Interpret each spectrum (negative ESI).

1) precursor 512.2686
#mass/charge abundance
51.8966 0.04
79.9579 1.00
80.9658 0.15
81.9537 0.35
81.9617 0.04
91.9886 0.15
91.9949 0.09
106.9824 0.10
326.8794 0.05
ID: Ion C26H42NO7S-, likely [M-H]- of C26H43NO7S; structure open. Likely class: Steroids and steroid derivatives. Retention 219 s. CE 53.
Ranked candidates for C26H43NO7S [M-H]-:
- CC(C=CC(=O)NCCS(=O)(=O)O)C1CCC2C3C(O)C(O)C4CC(O)CCC4(C)C3CCC12C: 0.15
- CC(CCC(=O)NCCS(=O)(=O)O)C1CCC2C3C(O)C=C4CC(O)CCC4(C)C3CC(O)C12C (in silico): 0.03
- none of these: 0.82
Fragment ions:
- 80.9658 HO3S-

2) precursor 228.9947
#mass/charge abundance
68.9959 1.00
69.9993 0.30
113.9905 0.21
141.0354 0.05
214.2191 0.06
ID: Composition C4H3F6O4-; not identified further. Likely class: Organooxygen compounds. This scan alone may not settle the call. Retention 235 s. CE 53.
Fragment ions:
- 68.9959 CF3-

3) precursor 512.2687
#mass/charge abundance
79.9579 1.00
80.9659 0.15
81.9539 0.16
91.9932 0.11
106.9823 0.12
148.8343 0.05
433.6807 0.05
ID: Ion C26H42NO7S-, likely [M-H]- of C26H43NO7S; structure open. Likely class: Steroids and steroid derivatives. Retention 238 s. CE 53.
Ranked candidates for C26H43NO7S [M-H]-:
- CC(C=CC(=O)NCCS(=O)(=O)O)C1CCC2C3C(O)C(O)C4CC(O)CCC4(C)C3CCC12C: 0.15
- CC(CCC(=O)NCCS(=O)(=O)O)C1CCC2C3C(O)C=C4CC(O)CCC4(C)C3CC(O)C12C (in silico): 0.03
- none of these: 0.82
Fragment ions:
- 80.9659 HO3S-

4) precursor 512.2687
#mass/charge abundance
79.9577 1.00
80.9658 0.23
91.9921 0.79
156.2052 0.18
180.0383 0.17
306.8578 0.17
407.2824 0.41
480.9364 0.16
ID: Tentative composition C26H42NO7S-. This scan alone may not settle the call. Retention 239 s. CE 53.

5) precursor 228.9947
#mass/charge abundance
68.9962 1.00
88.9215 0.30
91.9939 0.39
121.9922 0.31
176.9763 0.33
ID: Composition C4H3F6O4-; not identified further. This scan alone may not settle the call. Some main peaks are unassigned, so the spectrum may be mixed. Retention 258 s. CE 53.

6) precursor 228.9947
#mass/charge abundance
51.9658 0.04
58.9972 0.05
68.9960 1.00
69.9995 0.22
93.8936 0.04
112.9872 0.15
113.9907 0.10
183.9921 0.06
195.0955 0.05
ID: Composition C4H3F6O4-; not identified further. Likely class: Organooxygen compounds. This scan alone may not settle the call. Retention 261 s. CE 53.
Fragment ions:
- 68.9960 CF3-

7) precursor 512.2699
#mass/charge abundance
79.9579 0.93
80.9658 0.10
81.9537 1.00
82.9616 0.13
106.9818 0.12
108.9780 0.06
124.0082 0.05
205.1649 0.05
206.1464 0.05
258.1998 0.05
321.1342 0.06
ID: Ion C26H42NO7S-, likely [M-H]- of C26H43NO7S; structure open. Some main peaks are unassigned, so the spectrum may be mixed. Retention 264 s. CE 53.

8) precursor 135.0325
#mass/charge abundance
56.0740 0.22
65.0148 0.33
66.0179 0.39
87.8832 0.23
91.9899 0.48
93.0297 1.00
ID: Tentative composition C5H3N4O-. Some main peaks are unassigned, so the spectrum may be mixed. Retention 271 s. CE 53.

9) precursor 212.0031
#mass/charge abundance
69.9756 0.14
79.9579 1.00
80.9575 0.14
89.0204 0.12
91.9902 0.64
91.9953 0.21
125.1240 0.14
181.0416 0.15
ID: Reads as inorganic or metal-containing ion. This scan alone may not settle the call. Retention 271 s. CE 53.

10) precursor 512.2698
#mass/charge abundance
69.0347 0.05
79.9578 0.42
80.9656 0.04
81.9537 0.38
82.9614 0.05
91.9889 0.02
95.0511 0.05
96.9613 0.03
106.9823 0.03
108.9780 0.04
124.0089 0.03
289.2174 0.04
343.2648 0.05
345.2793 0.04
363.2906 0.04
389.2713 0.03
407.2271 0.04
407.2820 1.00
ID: Tentative composition C26H42NO7S-. Likely class: Steroids and steroid derivatives. Retention 274 s. CE 53.
Ranked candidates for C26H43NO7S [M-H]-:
- CC(CCC(=O)O)C1CCC2C3C(O)CC4CC(OC(=O)NS(C)=O)CCC4(C)C3CC(O)C12C (in silico): 0.13
- none of these: 0.87
Fragment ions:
- 69.0347 C4H5O-
- 80.9656 HO3S-
- 95.0511 C6H7O-
- 343.2648 C23H35O2-
- 407.2820 C24H39O5-

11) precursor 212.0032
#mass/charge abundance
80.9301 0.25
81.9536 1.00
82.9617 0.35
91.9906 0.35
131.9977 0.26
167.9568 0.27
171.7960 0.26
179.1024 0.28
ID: Reads as inorganic or metal-containing ion. Retention 275 s. CE 53.

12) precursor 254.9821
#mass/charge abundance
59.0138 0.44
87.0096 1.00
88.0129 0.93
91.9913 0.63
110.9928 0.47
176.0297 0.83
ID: Ion C6H7O9S-, likely [M-H]- of C6H8O9S; structure open. This scan alone may not settle the call. Retention 278 s. CE 53.
Ranked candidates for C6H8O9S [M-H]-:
- ascorbic acid 2-sulfate, O=C1OC(C(O)CO)C(O)=C1OS(=O)(=O)O: 0.38
- Ascorbic acid 3-sulfate, O=C1OC(C(O)CO)C(OS(=O)(=O)O)=C1O: 0.18
- none of these: 0.44
Fragment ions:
- 59.0138 C2H3O2-
- 87.0096 C3H3O3-
- 110.9928 CH3O6-

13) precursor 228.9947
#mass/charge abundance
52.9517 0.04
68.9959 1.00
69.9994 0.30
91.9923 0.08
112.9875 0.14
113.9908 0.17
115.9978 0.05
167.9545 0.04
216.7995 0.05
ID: Composition C4H3F6O4-; not identified further. Likely class: Organooxygen compounds. This scan alone may not settle the call. Retention 284 s. CE 53.
Fragment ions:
- 68.9959 CF3-

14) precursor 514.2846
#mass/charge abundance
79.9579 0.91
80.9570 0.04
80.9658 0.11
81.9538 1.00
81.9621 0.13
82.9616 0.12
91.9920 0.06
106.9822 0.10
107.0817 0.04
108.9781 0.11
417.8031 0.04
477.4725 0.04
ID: Tentative composition C26H44NO7S-. Some main peaks are unassigned, so the spectrum may be mixed. Retention 294 s. CE 53.

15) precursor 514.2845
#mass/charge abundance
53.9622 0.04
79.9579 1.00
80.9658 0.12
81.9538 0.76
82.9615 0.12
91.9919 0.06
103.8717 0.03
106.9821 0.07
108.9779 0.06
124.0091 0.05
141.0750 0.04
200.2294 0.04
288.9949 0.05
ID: [M-H]- of C26H45NO7S; probably Taurocholic acid, CC(CCC(=O)NCCS(=O)(=O)O)C1CCC2C3C(O)CC4CC(O)CCC4(C)C3CC(O)C12C or a near isomer. Likely class: Steroids and steroid derivatives. Retention 301 s. CE 53.
Ranked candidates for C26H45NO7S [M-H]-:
- taurohyocholic acid, CC(CCC(=O)NCCS(=O)(=O)O)C1CCC2C3C(O)C(O)C4CC(O)CCC4(C)C3CCC12C: 0.07
- Taurocholic acid, CC(CCC(=O)NCCS(=O)(=O)O)C1CCC2C3C(O)CC4CC(O)CCC4(C)C3CC(O)C12C: 0.06
- CC(CCC(=O)NCCS(=O)(=O)O)C1CCC2C3(O)CCC4CC(O)CCC4(C)C3CC(O)C12C: 0.04
- none of these: 0.83
Fragment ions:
- 80.9658 HO3S-
- 108.9779 CHO6-
- 141.0750 C8H13S-

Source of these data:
Organism or sample type: Mus musculus
Acquired on: Thermo Q Exactive Orbitrap
Material: duodenum intestinal content
Sample metadata: chromatography: HILIC; Merck SeQuant ZIC-HILIC (150 x 2.1 mm, 5 µm)
Study: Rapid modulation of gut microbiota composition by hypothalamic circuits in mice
